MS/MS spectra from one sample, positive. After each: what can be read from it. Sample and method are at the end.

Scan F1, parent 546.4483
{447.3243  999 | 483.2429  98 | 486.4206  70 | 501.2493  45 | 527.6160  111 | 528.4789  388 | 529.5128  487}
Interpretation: Tentative composition C34H60NO4+. This scan alone may not settle the call. Much of the strong signal is not assigned to this ion. It comes off at 3789 s.

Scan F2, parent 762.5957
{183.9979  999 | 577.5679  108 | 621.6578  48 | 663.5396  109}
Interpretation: Tentative composition C42H85NO8P+. Much of the strong signal is not assigned to this ion. It comes off at 3799 s.

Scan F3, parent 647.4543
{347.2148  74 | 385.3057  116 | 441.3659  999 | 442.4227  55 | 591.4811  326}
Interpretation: Ion formula C42H64O3P+; adduct and structure open. This scan alone may not settle the call. It comes off at 3811 s.

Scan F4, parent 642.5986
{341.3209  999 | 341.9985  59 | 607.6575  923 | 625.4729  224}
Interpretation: Tentative composition C39H80NO5+. Much of the strong signal is not assigned to this ion. It comes off at 3817 s.

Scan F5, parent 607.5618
{95.0852  794 = C7H11+ | 97.1008  383 = C7H13+ | 109.1007  547 = C8H13+ | 111.1163  221 = C8H15+ | 123.1162  342 = C9H15+ | 125.1319  45 = C9H17+ | 137.1318  156 = C10H17+ | 151.1473  54 = C11H19+ | 249.2563  77 = C18H33+ | 267.2668  194 = C18H35O+ | 495.2631  41 | 607.5621  999 = C39H75O4+ precursor}
Interpretation: Ion formula C39H75O4+; adduct and structure open. (p = 1.00). It comes off at 3817 s.

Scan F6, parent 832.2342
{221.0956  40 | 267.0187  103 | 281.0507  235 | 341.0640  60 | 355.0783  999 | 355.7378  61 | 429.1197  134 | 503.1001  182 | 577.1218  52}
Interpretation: Likely siloxane background ion. This scan alone may not settle the call. (p = 0.93). It comes off at 3819 s.

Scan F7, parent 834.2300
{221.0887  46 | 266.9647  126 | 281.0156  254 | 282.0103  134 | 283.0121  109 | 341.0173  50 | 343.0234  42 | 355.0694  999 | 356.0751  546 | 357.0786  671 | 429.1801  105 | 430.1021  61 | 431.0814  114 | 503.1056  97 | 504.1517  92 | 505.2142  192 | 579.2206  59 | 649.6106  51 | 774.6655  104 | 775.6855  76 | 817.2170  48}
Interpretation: Likely siloxane background ion. This scan alone may not settle the call. (p = 0.89). It comes off at 3820 s.

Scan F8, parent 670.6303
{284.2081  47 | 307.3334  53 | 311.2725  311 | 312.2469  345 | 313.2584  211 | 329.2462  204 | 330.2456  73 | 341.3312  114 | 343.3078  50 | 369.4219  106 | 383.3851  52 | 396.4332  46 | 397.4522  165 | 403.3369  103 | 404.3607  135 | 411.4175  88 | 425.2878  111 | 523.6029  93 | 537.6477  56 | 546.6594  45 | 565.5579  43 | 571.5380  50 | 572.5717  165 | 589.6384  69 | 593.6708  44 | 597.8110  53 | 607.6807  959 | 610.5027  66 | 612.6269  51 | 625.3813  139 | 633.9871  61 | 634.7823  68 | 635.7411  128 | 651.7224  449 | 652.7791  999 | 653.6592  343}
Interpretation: Tentative composition C41H84NO5+. It comes off at 3821 s.

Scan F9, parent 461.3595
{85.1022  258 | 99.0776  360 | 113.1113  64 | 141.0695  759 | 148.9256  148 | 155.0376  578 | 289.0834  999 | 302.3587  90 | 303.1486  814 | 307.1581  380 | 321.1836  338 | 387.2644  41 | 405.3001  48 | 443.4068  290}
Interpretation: Ion formula C29H49O4+; adduct and structure open. This scan alone may not settle the call. Much of the strong signal is not assigned to this ion. It comes off at 3843 s.

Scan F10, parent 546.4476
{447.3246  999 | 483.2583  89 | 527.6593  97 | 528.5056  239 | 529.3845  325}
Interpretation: Tentative composition C34H60NO4+. This scan alone may not settle the call. Much of the strong signal is not assigned to this ion. It comes off at 3853 s.

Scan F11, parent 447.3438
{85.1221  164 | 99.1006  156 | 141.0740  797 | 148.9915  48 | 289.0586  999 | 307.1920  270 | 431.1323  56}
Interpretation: Tentative composition C28H47O4+. This scan alone may not settle the call. Much of the strong signal is not assigned to this ion. It comes off at 3859 s.

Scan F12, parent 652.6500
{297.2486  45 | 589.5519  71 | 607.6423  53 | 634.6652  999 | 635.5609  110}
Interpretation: Likely inorganic or metal-containing ion. (p = 0.80). It comes off at 3860 s.

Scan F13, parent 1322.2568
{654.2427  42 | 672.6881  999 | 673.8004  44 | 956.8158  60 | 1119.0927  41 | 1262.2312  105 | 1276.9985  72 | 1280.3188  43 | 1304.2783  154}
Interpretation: Tentative composition C84H166N2NaO6+. Another ion of the same compound would help confirm this. Much of the strong signal is not assigned to this ion. It comes off at 3868 s.

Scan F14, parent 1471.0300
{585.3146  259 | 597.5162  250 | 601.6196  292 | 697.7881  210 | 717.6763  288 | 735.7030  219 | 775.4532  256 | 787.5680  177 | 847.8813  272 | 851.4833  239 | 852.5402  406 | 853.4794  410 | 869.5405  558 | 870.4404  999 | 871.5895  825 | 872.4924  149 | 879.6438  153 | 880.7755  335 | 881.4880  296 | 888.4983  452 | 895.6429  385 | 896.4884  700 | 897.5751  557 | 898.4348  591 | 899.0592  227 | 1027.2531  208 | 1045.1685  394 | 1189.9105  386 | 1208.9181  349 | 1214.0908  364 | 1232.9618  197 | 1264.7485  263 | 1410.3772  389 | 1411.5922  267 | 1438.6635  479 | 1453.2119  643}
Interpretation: Tentative composition C81H150NO17P2+. Much of the strong signal is not assigned to this ion. It comes off at 3890 s.

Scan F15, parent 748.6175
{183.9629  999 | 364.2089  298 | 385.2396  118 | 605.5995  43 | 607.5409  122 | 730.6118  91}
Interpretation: Tentative composition C42H87NO7P+. It comes off at 3900 s.

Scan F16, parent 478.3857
{95.0848  290 = C7H11+ | 97.0647  270 = C6H9O+ | 100.1118  999 | 123.0697  152 | 123.0804  209 = C8H11O+ | 149.0222  324 = C8H5O3+ | 179.0985  151 | 209.9352  198 | 209.9997  177}
Interpretation: Tentative composition C29H52NO4+. (p = 0.72). It comes off at 3901 s.

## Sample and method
Sample origin: Mus musculus
Instrument: LTQ Orbitrap Velos
Run details: method: lipidomics LC-MS/MS positive mode, LTQ Orbitrap Velos; time: 7 days; material: lung
Project: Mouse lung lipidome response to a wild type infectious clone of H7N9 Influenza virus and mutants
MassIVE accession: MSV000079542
